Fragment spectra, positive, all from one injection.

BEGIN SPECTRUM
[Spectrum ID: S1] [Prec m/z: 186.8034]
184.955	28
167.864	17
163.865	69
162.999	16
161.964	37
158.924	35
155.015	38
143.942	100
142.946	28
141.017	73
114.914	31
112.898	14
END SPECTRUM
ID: Likely inorganic or metal-containing ion. Retention time: 1134 s.

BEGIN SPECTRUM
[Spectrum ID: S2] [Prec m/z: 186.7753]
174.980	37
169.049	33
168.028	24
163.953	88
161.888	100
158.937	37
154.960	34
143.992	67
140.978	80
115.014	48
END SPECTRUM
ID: Likely inorganic or metal-containing ion. Retention time: 1142 s.

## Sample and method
Species: Fungi
Mass spectrometer: amaZon X
Preparation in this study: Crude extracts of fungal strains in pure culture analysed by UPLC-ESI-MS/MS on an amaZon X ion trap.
Run details: material: crude extract of pure fungal culture; setting: root endosphere isolate; method: UPLC-ESI-MS/MS, amaZon X
Study: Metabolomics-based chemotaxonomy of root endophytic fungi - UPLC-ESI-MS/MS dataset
Keywords: Endophytes, Fungi
